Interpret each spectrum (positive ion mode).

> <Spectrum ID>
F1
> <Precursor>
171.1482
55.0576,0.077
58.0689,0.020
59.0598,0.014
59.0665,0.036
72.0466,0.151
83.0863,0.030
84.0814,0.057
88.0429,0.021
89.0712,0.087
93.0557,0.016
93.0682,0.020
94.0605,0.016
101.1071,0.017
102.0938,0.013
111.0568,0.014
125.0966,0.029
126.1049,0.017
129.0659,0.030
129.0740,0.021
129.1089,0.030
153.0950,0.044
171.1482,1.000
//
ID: C9H19N2O+; most likely C9H18N2O as [M+H]+. No structure assigned. RT = 18.6 min

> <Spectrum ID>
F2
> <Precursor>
548.5059
88.1133,0.039
102.1281,0.028
107.0496,0.166 <C7H7O+>
121.0657,0.012
149.0595,0.370 <C9H9O2+>
163.1117,0.046 <C11H15O+>
167.0692,0.205 <C9H11O3+>
205.1211,0.021
219.1723,0.024
419.3521,0.867 <C27H47O3+ loss of C8H19N>
475.4151,1.000 <C31H55O3+ loss of C4H11N>
513.4112,0.011
531.4172,0.013
531.4782,0.141 <C35H63O3+ loss of NH3>
548.5021,0.916 <C35H66NO3+ (precursor)>
//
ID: Tentatively Irganox 1076, CCCCCCCCCCCCCCCCCCOC(=O)CCc1cc(C(C)(C)C)c(O)c(C(C)(C)C)c1 or a related isomer (C35H62O3, [M+NH4]+). Class: Fatty Acyls. Estimated probability 0.54. RT = 17.7 min.
Structure candidates for C35H62O3 [M+NH4]+, most likely first: Irganox 1076, CCCCCCCCCCCCCCCCCCOC(=O)CCc1cc(C(C)(C)C)c(O)c(C(C)(C)C)c1 54% | octadecyl 3-(2,3-ditert-butyl-4-hydroxyphenyl)propanoate, CCCCCCCCCCCCCCCCCCOC(=O)CCc1ccc(O)c(C(C)(C)C)c1C(C)(C)C 3% | none of these 43%

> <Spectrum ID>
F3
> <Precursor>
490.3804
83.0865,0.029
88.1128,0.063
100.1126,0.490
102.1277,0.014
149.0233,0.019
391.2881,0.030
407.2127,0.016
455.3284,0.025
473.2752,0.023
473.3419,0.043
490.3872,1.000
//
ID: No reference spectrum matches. No formula scored well. Small ions: 100.1126 C6H14N+, 88.1128 C5H14N+, 83.0865 C6H11+. RT = 17.3 min

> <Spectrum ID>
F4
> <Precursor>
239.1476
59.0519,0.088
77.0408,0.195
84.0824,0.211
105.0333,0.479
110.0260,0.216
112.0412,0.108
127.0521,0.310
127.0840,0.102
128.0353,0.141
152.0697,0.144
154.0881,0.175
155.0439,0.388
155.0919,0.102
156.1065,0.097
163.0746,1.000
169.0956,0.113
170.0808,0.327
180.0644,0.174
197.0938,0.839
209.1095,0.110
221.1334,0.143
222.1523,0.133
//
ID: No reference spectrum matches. No formula scored well. RT = 18.0 min

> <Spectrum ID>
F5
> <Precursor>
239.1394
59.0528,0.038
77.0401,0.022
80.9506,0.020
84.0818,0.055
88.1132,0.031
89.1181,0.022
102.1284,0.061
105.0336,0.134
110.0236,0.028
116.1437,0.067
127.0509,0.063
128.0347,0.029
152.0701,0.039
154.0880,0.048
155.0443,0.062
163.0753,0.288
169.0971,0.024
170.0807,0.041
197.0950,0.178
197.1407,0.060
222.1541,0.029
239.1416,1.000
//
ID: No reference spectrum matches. No formula scored well. Small ions: 128.0347 C5H6NO3+, 110.0236 C5H4NO2+, 102.1284 C6H16N+, 84.0818 C5H10N+. RT = 13.3 min

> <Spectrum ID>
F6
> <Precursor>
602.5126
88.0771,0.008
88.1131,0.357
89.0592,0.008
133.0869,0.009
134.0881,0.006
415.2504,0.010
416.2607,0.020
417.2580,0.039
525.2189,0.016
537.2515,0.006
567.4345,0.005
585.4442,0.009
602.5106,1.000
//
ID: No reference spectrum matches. Formula candidates: C38H68NO4+ (score 0.33, explains 45%). Small ions: 88.1131 C5H14N+. RT = 16.1 min

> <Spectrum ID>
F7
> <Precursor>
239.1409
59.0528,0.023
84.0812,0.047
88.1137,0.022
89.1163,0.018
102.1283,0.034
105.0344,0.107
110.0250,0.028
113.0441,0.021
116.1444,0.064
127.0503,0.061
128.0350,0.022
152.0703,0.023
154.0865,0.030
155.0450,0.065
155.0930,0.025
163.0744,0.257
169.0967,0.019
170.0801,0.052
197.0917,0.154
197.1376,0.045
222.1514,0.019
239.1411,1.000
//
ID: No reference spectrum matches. No formula scored well. Small ions: 155.0450 C6H7N2O3+, 128.0350 C5H6NO3+, 102.1283 C6H16N+, 84.0812 C5H10N+. RT = 11.1 min

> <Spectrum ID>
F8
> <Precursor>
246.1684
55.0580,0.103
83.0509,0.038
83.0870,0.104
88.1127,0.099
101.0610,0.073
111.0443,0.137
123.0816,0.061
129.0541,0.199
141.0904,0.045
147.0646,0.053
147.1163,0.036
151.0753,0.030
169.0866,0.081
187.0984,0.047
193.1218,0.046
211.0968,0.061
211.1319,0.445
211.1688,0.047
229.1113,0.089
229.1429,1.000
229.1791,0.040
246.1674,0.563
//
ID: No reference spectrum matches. Formula candidates: C12H24NO4+ (score 0.71, explains 61%). Under C12H24NO4+: assigned ions: 229.1429 C12H21O4+, 211.1319 C12H19O3+, 193.1218 C12H17O2+, 169.0866 C9H13O3+, 147.0646 C6H11O4+, 141.0904 C8H13O2+, 129.0541 C6H9O3+, 111.0443 C6H7O2+, 88.1127 C5H14N+. Precursor loses NH3 to 229.1429, H2O + NH3 to 211.1319. RT = 14.3 min

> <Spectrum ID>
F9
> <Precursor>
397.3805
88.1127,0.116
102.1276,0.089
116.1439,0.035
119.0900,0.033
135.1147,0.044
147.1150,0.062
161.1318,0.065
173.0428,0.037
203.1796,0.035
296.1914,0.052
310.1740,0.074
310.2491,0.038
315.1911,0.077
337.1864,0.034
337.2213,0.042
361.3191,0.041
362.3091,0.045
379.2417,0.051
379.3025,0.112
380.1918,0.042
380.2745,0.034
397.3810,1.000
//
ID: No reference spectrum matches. No formula scored well. Small ions: 161.1318 C12H17+, 116.1439 C7H18N+, 102.1276 C6H16N+, 88.1127 C5H14N+. RT = 11.2 min

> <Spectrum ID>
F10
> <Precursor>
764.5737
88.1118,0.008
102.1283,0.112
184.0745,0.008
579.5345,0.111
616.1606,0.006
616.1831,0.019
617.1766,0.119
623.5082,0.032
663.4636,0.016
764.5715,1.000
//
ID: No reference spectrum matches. No formula scored well. Small ions: 102.1283 C6H16N+, 88.1118 C5H14N+. RT = 13.0 min

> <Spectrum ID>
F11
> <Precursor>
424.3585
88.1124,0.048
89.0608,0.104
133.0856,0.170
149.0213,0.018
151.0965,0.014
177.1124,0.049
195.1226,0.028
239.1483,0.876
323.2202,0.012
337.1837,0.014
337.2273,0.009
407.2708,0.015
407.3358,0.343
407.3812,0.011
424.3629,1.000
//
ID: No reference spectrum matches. No formula scored well. Small ions: 89.0608 C4H9O2+, 88.1124 C5H14N+. RT = 14.1 min

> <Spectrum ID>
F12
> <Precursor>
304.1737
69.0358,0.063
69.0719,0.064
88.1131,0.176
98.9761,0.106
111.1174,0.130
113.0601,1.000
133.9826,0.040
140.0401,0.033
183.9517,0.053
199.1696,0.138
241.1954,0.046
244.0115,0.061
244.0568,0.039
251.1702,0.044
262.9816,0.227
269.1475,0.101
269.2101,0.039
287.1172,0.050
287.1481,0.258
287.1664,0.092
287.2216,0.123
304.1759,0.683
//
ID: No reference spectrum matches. Formula candidates: C14H26NO6+ (score 0.34, explains 40%). Precursor loses NH3 to 287.1481. Small ions: 111.1174 C8H15+, 88.1131 C5H14N+. RT = 15.2 min

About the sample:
Species: Homo sapiens
Clinical group: Sudden Infant Death Syndrome
Material: postmortem serum
Method: positive mode
Study: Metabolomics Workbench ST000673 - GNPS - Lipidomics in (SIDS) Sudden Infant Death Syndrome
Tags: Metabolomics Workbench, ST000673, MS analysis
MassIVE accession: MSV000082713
